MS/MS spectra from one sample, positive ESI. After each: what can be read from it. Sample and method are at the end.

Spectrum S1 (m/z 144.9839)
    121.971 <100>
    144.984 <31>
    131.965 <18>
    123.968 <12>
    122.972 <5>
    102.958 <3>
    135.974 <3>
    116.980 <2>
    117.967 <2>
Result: Reads as inorganic or metal-containing ion. Estimated probability 0.80. Observed at 524 s.

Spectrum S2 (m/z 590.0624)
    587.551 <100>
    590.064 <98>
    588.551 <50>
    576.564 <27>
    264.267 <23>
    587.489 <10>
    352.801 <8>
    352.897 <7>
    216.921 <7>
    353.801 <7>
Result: Reads as inorganic or metal-containing ion. This scan alone may not settle the call. Estimated probability 0.75. Observed at 529 s.

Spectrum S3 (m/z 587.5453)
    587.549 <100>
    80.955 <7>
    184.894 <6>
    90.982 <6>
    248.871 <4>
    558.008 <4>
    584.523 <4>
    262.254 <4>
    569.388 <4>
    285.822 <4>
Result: Best ion formula, uncertain: C36H72N2NaO2+. This ion alone may not settle the call. Observed at 531 s.

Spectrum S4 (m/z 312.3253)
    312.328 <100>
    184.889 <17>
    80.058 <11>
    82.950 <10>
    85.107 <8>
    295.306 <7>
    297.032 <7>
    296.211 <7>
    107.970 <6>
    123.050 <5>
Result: Best ion formula, uncertain: C20H42NO+. This scan alone may not settle the call. Observed at 533 s.

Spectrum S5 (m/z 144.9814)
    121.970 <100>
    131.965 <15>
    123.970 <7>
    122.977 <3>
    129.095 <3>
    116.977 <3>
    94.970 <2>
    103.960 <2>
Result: Reads as inorganic or metal-containing ion. Estimated probability 0.80. Observed at 533 s.

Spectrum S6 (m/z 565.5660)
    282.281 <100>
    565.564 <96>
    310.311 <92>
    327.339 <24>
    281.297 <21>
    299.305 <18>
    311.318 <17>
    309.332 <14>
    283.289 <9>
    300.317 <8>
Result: Likely N-[2-(hexadecanoylamino)ethyl]octadecanamide, CCCCCCCCCCCCCCCCCC(=O)NCCNC(=O)CCCCCCCCCCCCCCC or a close isomer (C36H72N2O2, [M+H]+). Estimated probability 0.71. Observed at 534 s.
Peak assignments: 281.297: C18H37N2+; 282.281: C18H36NO+; 299.305: C18H39N2O+; 310.311: C20H40NO+; 327.339: C20H43N2O+; 565.564: precursor
Structure candidates for C36H72N2O2 [M+H]+, most likely first: N-[2-(hexadecanoylamino)ethyl]octadecanamide, CCCCCCCCCCCCCCCCCC(=O)NCCNC(=O)CCCCCCCCCCCCCCC 71%; not listed 29%

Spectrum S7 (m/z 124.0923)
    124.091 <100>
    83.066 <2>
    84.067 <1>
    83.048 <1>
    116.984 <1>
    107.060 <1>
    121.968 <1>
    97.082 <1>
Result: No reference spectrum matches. Formula: undetermined. Mass differences fit HCN to 97.082. Observed at 537 s.

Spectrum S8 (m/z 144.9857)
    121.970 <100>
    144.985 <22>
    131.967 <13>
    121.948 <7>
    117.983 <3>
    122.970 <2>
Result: Reads as inorganic or metal-containing ion. Estimated probability 0.80. Observed at 543 s.

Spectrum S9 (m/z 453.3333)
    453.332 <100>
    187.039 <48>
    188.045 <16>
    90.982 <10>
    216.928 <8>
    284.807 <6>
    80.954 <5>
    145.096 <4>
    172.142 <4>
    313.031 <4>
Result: Best ion formula, uncertain: C30H45O3+. This scan alone may not settle the call. Estimated probability 0.79. Observed at 545 s.
Peak assignments: 187.039: C11H7O3+; 453.332: precursor

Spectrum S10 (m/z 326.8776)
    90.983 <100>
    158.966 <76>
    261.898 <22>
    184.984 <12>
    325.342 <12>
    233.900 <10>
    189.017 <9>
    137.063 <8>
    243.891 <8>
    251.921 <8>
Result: Reads as salt cluster ion (C2H4O4Cl2F3Na3K+). This scan alone may not settle the call. Estimated probability 0.94. Observed at 546 s.

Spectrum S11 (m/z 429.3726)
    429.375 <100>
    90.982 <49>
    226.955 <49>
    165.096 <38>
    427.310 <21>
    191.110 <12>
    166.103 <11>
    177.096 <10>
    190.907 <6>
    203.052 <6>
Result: Composition C29H49O2+; not identified further. This scan alone may not settle the call. Much of the strong signal is not assigned to this ion. Observed at 547 s.

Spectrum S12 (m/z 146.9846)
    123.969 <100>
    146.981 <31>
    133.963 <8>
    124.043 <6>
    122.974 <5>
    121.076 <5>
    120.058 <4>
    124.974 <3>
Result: Reads as inorganic or metal-containing ion. Estimated probability 0.80. Observed at 549 s.

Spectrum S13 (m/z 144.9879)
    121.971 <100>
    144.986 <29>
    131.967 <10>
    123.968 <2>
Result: Reads as inorganic or metal-containing ion. Estimated probability 0.80. Observed at 551 s.

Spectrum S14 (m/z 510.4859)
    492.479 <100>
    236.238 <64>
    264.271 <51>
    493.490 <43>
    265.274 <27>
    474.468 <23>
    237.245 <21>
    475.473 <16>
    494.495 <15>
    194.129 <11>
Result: C32H64NO3+; most likely C32H63NO3 as [M+H]+. No structure assigned. Estimated probability 0.98. Observed at 552 s.
Peak assignments: 236.238: C16H30N+; 264.271: C18H34N+; 474.468: C32H60NO+ (loss of 2 H2O); 492.479: C32H62NO2+ (loss of H2O)

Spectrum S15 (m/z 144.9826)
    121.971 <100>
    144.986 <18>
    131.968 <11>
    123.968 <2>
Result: Reads as inorganic or metal-containing ion. Estimated probability 0.80. Observed at 553 s.

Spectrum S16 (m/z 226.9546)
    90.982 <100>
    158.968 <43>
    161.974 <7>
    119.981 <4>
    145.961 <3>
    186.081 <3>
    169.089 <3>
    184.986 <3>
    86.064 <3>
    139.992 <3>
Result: Reads as inorganic or metal-containing ion. Estimated probability 0.80. Observed at 558 s.

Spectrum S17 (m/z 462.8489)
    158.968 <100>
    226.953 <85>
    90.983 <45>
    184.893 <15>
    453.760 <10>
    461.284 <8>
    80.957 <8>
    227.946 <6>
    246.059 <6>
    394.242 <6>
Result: Reads as inorganic or metal-containing ion. This scan alone may not settle the call. Estimated probability 0.58. Observed at 560 s.

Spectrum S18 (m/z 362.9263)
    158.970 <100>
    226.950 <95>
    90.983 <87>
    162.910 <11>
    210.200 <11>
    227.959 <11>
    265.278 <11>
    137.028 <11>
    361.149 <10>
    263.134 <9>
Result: Reads as inorganic or metal-containing ion. Estimated probability 0.80. Observed at 561 s.

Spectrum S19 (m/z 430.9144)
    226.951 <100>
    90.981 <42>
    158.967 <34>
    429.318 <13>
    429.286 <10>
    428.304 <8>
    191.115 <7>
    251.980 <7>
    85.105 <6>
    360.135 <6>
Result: Reads as inorganic or metal-containing ion. Estimated probability 0.80. Observed at 565 s.

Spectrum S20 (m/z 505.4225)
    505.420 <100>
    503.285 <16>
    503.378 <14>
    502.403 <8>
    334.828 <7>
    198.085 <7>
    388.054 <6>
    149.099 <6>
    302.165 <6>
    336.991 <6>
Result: Composition C30H58NaO4+; not identified further. This ion alone may not settle the call. Observed at 569 s.

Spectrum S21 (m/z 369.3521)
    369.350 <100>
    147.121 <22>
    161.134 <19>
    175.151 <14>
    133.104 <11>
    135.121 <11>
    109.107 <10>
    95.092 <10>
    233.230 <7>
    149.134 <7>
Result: Composition C27H45+; not identified further. Observed at 570 s.

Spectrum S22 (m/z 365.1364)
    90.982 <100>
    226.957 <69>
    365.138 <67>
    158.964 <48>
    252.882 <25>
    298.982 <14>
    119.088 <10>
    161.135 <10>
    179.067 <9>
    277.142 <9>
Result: Best ion formula, uncertain: C20H22NaO5+. This scan alone may not settle the call. Much of the strong signal is not assigned to this ion. Observed at 572 s.

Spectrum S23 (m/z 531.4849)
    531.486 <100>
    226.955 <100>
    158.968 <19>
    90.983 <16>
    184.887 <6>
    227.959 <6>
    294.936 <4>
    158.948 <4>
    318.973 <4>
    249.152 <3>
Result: Composition C32H64N2NaO2+; not identified further. This ion alone may not settle the call. Much of the strong signal is not assigned to this ion. Observed at 575 s.

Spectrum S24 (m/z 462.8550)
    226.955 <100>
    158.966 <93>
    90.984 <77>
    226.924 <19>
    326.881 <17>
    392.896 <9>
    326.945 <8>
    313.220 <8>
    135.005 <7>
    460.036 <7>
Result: Reads as inorganic or metal-containing ion. This scan alone may not settle the call. Estimated probability 0.69. Observed at 582 s.

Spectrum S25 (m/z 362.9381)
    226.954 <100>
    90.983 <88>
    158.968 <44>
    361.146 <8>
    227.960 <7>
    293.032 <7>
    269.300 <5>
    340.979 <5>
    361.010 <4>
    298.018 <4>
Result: Reads as inorganic or metal-containing ion. Estimated probability 0.80. Observed at 583 s.

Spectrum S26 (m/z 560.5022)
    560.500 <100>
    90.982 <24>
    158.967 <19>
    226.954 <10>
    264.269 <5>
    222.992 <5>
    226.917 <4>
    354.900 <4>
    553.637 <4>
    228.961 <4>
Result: Best ion formula, uncertain: C36H66NO3+. This scan alone may not settle the call. Observed at 586 s.

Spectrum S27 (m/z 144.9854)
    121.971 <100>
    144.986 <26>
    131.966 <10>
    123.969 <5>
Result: Best ion formula, uncertain: C5H2N2NaS+. Much of the strong signal is not assigned to this ion. Observed at 589 s.

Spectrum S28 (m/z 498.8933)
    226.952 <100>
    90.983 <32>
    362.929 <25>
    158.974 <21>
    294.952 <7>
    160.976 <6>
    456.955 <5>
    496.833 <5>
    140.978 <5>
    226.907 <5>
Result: Reads as inorganic or metal-containing ion. This scan alone may not settle the call. Estimated probability 0.75. Observed at 590 s.

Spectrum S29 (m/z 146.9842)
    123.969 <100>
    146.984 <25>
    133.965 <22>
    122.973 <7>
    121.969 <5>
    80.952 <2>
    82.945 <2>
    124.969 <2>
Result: Reads as inorganic or metal-containing ion. Estimated probability 0.80. Observed at 592 s.

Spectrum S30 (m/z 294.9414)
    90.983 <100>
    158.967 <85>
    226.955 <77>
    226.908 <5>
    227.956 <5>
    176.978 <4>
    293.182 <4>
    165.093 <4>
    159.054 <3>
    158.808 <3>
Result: Reads as inorganic or metal-containing ion. Estimated probability 0.80. Observed at 592 s.

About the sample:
Source: Homo sapiens
Mass spectrometer: impact
Run details: time: day 18; material: feces; clinical group: healthy; extract: ethanol-water (9:1); method: C18 reverse phase, ESI positive, Maxis Impact HD
Data set: Malawi Legume Study
Repository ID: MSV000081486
